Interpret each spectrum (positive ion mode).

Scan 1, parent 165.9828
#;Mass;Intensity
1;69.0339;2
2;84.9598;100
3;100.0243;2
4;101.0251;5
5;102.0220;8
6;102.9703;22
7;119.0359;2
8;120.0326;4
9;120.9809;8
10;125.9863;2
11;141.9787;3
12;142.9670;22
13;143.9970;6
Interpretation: Likely inorganic or metal-containing ion. It comes off at 0.2 min.

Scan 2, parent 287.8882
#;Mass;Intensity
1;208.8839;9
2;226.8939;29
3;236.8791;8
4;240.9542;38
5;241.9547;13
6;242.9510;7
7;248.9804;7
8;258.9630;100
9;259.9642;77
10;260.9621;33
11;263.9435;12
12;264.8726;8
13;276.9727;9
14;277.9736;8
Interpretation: Likely inorganic or metal-containing ion. It comes off at 0.2 min.

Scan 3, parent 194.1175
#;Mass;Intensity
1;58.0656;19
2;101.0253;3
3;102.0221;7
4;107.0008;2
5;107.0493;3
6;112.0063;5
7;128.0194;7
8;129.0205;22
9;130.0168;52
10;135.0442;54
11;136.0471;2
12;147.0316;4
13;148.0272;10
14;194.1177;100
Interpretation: Ion formula probably C11H16NO2+. It comes off at 0.2 min.

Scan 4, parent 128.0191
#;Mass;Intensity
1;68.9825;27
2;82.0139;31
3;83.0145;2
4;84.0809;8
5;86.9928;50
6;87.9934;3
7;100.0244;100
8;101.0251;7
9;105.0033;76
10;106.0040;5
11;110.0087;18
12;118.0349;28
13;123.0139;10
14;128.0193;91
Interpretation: Probably not a sample metabolite as such: magnesium adduct ion, MgC3H6NO3+. It comes off at 0.2 min.

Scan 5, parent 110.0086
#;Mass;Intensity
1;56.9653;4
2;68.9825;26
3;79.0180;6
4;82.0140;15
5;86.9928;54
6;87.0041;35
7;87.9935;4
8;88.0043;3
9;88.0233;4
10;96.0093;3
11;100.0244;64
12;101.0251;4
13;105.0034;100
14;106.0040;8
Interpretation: Probably not a sample metabolite as such: magnesium adduct ion, MgC3H4NO2+. It comes off at 0.2 min.

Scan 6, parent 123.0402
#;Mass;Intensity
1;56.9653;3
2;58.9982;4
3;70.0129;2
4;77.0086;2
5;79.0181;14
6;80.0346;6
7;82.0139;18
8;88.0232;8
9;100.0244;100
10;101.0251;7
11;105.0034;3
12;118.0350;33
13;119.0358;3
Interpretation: Probably not a sample metabolite as such: magnesium adduct ion, MgC4H7N2O+. It comes off at 0.2 min.

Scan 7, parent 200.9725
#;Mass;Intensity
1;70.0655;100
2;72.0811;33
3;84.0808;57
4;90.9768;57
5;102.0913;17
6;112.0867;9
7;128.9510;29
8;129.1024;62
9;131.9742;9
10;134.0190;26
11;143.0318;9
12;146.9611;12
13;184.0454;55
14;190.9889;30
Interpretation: Probably not a sample metabolite as such: iron adduct ion, FeC5H7NO4+. A better scan would help confirm this. It comes off at 0.2 min.

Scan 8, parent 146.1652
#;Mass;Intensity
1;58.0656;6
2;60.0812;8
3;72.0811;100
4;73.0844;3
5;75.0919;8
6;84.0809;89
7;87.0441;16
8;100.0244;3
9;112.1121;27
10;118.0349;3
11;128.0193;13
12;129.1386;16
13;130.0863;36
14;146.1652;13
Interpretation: [M+H]+ of C7H19N3, probably spermidine, NCCCCNCCCN. Some main peaks are unassigned, so the spectrum may be mixed. It comes off at 0.2 min.

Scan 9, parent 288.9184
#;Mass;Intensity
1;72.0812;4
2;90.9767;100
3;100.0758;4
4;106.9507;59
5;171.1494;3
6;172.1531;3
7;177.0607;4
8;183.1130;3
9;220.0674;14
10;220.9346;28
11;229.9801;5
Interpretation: Likely inorganic or metal-containing ion. It comes off at 0.2 min.

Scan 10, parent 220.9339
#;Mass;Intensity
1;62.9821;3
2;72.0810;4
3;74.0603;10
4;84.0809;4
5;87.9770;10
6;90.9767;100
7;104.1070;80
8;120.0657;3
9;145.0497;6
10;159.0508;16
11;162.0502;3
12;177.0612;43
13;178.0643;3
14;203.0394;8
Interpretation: Not annotated. It comes off at 0.3 min.

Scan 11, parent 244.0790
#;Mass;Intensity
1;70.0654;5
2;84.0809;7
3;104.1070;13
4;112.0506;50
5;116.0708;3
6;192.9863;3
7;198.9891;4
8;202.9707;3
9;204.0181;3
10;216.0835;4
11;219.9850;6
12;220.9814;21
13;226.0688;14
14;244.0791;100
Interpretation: Ion formula probably C8H15NNaO6+. It comes off at 0.3 min.

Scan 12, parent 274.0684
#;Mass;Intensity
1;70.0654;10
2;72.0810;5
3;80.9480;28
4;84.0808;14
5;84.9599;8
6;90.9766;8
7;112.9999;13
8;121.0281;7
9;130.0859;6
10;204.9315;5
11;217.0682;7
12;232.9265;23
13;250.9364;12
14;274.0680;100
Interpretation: The ion is C9H17KNO6+. Another ion of the same compound would help confirm this. It comes off at 0.3 min.

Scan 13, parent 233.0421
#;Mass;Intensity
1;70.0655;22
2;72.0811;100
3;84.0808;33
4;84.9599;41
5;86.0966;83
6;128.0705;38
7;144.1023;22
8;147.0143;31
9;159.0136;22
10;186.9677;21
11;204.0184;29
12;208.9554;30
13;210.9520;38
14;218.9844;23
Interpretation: Low-mass fragments fit 128.0705 C6H10NO2+, 84.0808 C5H10N+, 72.0811 C4H10N+, 70.0655 C4H8N+. It comes off at 0.3 min.

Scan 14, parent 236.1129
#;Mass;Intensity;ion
1;60.0448;13;C2H6NO+ (loss of C7H12O5)
2;84.0445;41;C4H6NO+ (loss of C5H12O5)
3;96.0444;9;C5H6NO+ (loss of C4H12O5)
4;97.0284;5;C5H5O2+ (loss of C4H13NO4)
5;98.0600;10;C5H8NO+ (loss of C4H10O5)
6;108.0443;3;
7;126.0550;100;C6H8NO2+ (loss of C3H10O4)
8;127.0389;3;
9;127.0585;3;
10;138.0550;43;C7H8NO2+ (loss of C2H10O4)
11;144.0656;41;C6H10NO3+ (loss of C3H8O3)
12;168.0656;9;C8H10NO3+ (loss of CH8O3)
13;186.0761;22;C8H12NO4+ (loss of CH6O2)
14;204.0868;17;C8H14NO5+ (loss of CH4O)
Interpretation: Likely Methyl 2-acetamido-2-deoxy-glucopyranoside, COC1OC(CO)C(O)C(O)C1NC(C)=O or a close isomer (C9H17NO6, [M+H]+). It comes off at 0.3 min.
Possible structures for C9H17NO6 [M+H]+ (probability): Methyl 2-acetamido-2-deoxy-glucopyranoside, COC1OC(CO)C(O)C(O)C1NC(C)=O 30%; COC1OC(CO)C(O)C(NC(C)=O)C1O 4%; COC1OC(C(O)CO)C(O)C1NC(C)=O 3%; none of these 63%

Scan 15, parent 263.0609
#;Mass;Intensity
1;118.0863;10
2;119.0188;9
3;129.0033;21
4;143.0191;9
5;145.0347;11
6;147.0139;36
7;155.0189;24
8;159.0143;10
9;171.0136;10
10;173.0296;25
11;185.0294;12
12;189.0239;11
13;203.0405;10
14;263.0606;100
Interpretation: Precursor loses C2H4O2 to 203.0405. It comes off at 0.3 min.

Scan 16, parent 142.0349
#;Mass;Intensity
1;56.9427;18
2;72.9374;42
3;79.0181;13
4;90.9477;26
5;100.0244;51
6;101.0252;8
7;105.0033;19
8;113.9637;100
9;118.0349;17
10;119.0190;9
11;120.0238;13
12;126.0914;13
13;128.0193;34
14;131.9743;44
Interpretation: Probably not a sample metabolite as such: magnesium adduct ion, MgC4H8NO3+. A better scan would help confirm this. It comes off at 0.3 min.

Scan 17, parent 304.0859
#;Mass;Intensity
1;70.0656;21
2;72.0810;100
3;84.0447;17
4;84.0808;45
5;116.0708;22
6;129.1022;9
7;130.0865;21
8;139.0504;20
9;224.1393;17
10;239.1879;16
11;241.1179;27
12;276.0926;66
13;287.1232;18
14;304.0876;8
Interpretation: Ranked ion formulas (unconfirmed): C13H14N5O2S+ (68% of fragment height). Top candidate: [M+H]+ of C13H13N5O2S. Assuming C13H14N5O2S+: fragments: 276.0926 C12H14N5OS+, 139.0504 C6H7N2O2+, 116.0708 C5H10NO2+, 84.0808 C5H10N+, 84.0447 C4H6NO+, 70.0656 C4H8N+. It comes off at 0.3 min.

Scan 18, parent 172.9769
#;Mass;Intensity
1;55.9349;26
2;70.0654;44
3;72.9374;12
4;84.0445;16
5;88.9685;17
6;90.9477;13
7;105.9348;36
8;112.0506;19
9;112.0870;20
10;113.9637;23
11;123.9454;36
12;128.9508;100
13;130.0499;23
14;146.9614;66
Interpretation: Likely inorganic or metal-containing ion. It comes off at 0.3 min.

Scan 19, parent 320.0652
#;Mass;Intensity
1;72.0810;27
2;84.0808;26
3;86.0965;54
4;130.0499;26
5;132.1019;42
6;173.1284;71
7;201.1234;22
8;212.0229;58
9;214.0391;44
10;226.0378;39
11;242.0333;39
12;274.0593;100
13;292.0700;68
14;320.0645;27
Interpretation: Precursor loses CO to 292.0700, CH2O2 to 274.0593. Low-mass fragments fit 132.1019 C6H14NO2+, 130.0499 C5H8NO3+, 86.0965 C5H12N+, 84.0808 C5H10N+, 72.0810 C4H10N+. It comes off at 0.4 min.

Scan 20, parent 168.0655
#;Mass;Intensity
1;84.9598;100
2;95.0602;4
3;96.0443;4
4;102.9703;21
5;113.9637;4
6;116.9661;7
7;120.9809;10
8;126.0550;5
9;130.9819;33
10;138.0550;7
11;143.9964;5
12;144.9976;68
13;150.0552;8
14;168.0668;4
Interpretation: Ion formula probably C8H10NO3+. Some main peaks are unassigned, so the spectrum may be mixed. It comes off at 0.4 min.

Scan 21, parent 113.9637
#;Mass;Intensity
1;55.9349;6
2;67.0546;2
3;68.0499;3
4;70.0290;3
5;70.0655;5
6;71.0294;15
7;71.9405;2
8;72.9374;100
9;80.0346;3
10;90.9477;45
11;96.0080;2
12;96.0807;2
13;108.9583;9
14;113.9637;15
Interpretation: Probably not a sample metabolite as such: iron adduct ion, FeC2H4NO+. It comes off at 0.4 min.

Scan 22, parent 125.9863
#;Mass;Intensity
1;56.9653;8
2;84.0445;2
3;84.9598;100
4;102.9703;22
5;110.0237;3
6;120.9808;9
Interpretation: Probably not a sample metabolite as such: calcium adduct ion, CaC3H4NO2+. It comes off at 0.4 min.

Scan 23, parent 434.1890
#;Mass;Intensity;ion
1;70.0654;7;C4H8N+
2;72.0810;17;C4H10N+
3;112.1121;4;C7H14N+
4;127.0866;12;C6H11N2O+
5;169.0972;36;C8H13N2O2+
6;201.0691;23;
7;235.0568;4;
8;257.1969;5;C12H25N4O2+ (loss of C5H7NO2S2)
9;272.1422;4;C12H22N3O2S+ (loss of C5H10N2O2S)
10;306.1299;5;C12H24N3O2S2+ (loss of C5H8N2O2)
11;323.1566;12;C12H27N4O2S2+ (loss of C5H5NO2)
12;392.1785;4;C15H30N5O3S2+ (loss of C2H2O)
13;416.1786;7;C17H30N5O3S2+ (loss of H2O)
14;434.1891;100;C17H32N5O4S2+ (precursor)
Interpretation: Ion C17H32N5O4S2+, likely [M+H]+ of C17H31N5O4S2; structure open. It comes off at 0.4 min.

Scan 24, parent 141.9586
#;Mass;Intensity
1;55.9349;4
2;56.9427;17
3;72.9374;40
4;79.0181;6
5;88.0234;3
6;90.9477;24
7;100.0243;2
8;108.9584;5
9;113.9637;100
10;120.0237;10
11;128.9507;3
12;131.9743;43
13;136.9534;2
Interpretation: Likely inorganic or metal-containing ion. It comes off at 0.4 min.

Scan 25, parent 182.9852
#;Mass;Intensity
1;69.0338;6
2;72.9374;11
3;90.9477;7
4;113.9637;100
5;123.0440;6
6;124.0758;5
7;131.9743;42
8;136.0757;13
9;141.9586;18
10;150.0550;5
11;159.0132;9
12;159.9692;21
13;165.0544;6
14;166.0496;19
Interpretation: Likely inorganic or metal-containing ion. It comes off at 0.4 min.

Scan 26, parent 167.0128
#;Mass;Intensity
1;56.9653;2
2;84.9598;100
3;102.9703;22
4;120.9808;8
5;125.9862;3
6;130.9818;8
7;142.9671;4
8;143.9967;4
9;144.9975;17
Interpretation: Likely inorganic or metal-containing ion. It comes off at 0.4 min.

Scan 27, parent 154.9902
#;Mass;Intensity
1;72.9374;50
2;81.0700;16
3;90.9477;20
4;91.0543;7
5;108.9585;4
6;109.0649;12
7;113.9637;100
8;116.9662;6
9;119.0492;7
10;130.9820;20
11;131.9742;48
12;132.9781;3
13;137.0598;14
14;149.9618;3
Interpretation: Likely inorganic or metal-containing ion. It comes off at 0.4 min.

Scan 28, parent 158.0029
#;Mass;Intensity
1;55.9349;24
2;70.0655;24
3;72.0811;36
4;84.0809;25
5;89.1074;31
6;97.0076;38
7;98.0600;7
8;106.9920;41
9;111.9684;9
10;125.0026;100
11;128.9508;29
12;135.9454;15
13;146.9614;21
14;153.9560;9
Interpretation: Unassigned. It comes off at 0.4 min.

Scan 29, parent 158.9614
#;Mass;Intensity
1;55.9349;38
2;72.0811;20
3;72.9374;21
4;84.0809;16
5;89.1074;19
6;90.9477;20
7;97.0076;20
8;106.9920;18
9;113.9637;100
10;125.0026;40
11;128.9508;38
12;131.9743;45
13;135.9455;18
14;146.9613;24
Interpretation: Likely inorganic or metal-containing ion. It comes off at 0.4 min.

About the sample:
Sample origin: Mus musculus
MS platform: Q Exactive
Preparation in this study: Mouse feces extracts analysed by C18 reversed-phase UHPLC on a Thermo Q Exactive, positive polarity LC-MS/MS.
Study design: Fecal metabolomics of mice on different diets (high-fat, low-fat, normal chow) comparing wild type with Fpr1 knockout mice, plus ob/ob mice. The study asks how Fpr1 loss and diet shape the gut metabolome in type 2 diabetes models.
Medium: high-fat diet
Material: feces
Genotype: wild type
Dataset: SEED - Fpr1
